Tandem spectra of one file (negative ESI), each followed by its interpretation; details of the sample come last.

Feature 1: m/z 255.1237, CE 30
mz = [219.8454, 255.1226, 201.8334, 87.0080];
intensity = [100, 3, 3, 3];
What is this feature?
Ion formula probably C13H19O5-. A better scan would help confirm this. The spectrum may be mixed. Retention time: 37 s.

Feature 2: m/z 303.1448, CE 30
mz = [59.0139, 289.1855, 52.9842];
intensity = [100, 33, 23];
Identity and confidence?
Ion formula probably C14H23O7-. (p = 0.62) The spectrum may be mixed. Retention time: 37 s.
Peak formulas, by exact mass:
- 59.0139 C2H3O2-

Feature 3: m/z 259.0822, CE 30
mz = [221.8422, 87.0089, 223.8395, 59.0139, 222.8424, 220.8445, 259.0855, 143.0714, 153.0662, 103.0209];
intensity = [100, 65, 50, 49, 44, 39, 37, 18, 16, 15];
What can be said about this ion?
The ion is C11H15O7-. A better scan would help confirm this. Some main peaks are unassigned, so the spectrum may be mixed. The spectrum may be mixed. Retention time: 38 s.

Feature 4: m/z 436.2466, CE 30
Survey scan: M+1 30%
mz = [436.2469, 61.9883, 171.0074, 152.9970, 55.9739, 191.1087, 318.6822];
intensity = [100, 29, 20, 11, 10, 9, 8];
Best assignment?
Ion formula probably C20H39NO7P-. A better scan would help confirm this. Retention time: 39 s.

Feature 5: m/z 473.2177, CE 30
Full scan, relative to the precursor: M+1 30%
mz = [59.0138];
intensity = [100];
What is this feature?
Ion formula probably C26H33O8-. A better scan would help confirm this. (p = 0.71). Retention time: 40 s.
Peak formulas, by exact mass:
- 59.0138 C2H3O2-

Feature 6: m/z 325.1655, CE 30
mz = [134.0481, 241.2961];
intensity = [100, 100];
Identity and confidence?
Ion formula probably C17H25O6-. A better scan would help confirm this. The spectrum may be mixed. Retention time: 40 s.

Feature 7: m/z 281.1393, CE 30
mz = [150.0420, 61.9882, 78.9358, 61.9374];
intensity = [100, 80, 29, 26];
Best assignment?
Ion formula probably C15H21O5-. A better scan would help confirm this. The spectrum may be mixed. Retention time: 41 s.

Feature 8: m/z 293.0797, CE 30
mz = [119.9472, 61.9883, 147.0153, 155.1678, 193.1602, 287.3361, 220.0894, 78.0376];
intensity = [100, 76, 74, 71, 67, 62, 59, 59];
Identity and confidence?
Ion formula probably C12H18ClO6-. Another ion of the same compound would help confirm this. The spectrum may be mixed. Retention time: 41 s.

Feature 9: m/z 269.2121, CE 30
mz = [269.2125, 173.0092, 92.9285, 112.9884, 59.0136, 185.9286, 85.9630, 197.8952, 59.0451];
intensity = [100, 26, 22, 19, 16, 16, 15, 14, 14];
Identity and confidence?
Ion formula probably C16H29O3-. A better scan would help confirm this. The spectrum may be mixed. Retention time: 41 s.

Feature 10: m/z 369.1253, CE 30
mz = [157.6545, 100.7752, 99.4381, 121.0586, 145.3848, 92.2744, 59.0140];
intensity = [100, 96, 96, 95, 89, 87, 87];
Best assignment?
Ion formula probably C14H26ClN2O5S-. Another ion of the same compound would help confirm this. Some main peaks are unassigned, so the spectrum may be mixed. The spectrum may be mixed. Retention time: 42 s.

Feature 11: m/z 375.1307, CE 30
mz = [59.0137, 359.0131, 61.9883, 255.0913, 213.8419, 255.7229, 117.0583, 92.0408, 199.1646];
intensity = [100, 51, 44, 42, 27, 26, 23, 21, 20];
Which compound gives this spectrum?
Ion formula probably C17H19N4O6-. The spectrum may be mixed. Retention time: 42 s.

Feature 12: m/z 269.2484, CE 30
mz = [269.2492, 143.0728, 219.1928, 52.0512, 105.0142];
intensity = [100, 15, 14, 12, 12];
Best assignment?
Ion formula probably C17H33O2-. A better scan would help confirm this. The spectrum may be mixed. Retention time: 43 s.

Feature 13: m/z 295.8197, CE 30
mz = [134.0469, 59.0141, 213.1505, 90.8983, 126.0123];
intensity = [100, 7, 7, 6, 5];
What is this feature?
No confident formula. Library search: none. The spectrum may be mixed. Retention time: 44 s.

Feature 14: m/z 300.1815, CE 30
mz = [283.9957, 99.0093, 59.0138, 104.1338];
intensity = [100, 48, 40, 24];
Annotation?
Ion formula probably C15H26NO5-. A better scan would help confirm this. The spectrum may be mixed. Retention time: 44 s.

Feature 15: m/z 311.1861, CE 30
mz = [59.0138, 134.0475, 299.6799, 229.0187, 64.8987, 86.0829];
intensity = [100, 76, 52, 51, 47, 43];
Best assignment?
Ion formula probably C17H27O5-. Another ion of the same compound would help confirm this. The spectrum may be mixed. Retention time: 44 s.

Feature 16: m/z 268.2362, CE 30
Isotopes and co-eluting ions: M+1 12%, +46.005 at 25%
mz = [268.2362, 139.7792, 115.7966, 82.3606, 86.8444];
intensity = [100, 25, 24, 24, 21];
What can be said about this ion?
Ion formula probably C17H31O2-. What was isolated is the M+1 isotope of that ion. Retention time: 44 s.

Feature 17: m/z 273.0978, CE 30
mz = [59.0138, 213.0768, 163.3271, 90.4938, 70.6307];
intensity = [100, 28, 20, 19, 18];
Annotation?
The ion is C12H17O7-. (p = 0.98) The spectrum may be mixed. Retention time: 45 s.
Peak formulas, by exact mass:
- 59.0138 C2H3O2-
- 213.0768 C10H13O5- (loss of C2H4O2)

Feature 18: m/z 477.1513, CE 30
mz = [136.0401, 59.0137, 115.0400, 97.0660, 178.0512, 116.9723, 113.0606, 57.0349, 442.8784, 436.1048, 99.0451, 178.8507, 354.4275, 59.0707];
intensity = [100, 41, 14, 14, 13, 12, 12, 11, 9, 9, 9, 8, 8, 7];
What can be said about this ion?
Tentative formulas, best first: C22H25N2O10- (68% of fragment height); C23H29N2O5S2- (68% of fragment height). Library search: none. The spectrum may be mixed. Retention time: 45 s.

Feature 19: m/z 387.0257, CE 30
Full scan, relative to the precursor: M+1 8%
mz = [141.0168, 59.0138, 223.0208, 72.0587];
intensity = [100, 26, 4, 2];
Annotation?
Reads as salt cluster ion (C10H15O10Na4-). (p = 0.86). Retention time: 45 s.

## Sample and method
Species: Caenorhabditis elegans
Acquired on: Thermo Orbitrap ID-X Tribrid
Study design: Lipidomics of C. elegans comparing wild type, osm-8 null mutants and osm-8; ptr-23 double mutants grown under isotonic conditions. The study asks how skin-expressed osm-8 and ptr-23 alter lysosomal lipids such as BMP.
Genotype: wild type
Material: whole worms (day 1 adults)
Time: day 1 adult
Method: negative mode lipidomics, C18
Medium: NGM plates with OP50, 51 mM NaCl
Dataset: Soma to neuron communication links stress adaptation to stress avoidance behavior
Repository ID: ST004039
